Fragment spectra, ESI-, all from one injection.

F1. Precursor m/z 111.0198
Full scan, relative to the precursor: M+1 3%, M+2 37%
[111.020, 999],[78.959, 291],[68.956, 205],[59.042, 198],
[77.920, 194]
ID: Reads as inorganic or metal-containing ion. RT = 0.5 min Energy setting: 35.

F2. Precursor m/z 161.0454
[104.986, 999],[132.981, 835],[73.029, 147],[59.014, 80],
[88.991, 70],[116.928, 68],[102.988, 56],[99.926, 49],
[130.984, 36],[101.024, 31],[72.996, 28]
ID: Reads as inorganic or metal-containing ion. This scan alone may not settle the call. The spectrum may be mixed. RT = 0.5 min Energy setting: 35.

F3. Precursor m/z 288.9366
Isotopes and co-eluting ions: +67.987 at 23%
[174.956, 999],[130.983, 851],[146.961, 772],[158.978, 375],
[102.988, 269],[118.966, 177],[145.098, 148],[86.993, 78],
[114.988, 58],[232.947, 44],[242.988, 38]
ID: Reads as inorganic or metal-containing ion. RT = 0.5 min Energy setting: 35.

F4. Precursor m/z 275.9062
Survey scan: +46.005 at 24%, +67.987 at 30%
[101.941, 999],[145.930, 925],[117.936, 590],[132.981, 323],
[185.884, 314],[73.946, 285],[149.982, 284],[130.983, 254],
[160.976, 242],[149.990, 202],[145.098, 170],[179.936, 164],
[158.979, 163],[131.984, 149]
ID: Reads as inorganic or metal-containing ion. RT = 0.5 min Energy setting: 35.

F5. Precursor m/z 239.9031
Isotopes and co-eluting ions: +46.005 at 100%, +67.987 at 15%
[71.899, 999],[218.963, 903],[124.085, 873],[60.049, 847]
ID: Likely iron adduct ion: FeC3H4O7S-. This scan alone may not settle the call. RT = 0.5 min Energy setting: 35.

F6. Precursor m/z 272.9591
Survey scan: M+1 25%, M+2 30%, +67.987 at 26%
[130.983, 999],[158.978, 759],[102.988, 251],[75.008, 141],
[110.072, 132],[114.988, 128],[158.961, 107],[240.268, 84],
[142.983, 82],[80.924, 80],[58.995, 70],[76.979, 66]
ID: Reads as inorganic or metal-containing ion. RT = 0.5 min Energy setting: 35.

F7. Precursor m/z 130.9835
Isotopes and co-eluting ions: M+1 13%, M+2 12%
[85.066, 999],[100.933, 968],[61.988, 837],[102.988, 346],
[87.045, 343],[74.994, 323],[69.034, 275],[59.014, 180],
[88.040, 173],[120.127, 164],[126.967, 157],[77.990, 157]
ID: Precursor loses CO to 102.988. RT = 0.5 min Energy setting: 35.

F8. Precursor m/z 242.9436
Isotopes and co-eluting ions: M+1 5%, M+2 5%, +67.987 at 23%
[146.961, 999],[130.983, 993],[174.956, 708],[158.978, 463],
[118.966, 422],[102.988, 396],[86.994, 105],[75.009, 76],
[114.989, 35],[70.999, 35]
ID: Reads as inorganic or metal-containing ion. RT = 0.5 min Energy setting: 35.

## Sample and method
Organism: Homo sapiens
Acquired on: Thermo Fusion Tribrid Orbitrap
Sample metadata: material: colon biopsy; clinical group: ulcerative colitis; treatment: before FMT-AID; sample source: Biopsy; factor: Pre-FMT; chromatography: Reversed phase; ACQUITY UPLC CSH C18 (100 x 1 mm, 1.7 um)
Dataset: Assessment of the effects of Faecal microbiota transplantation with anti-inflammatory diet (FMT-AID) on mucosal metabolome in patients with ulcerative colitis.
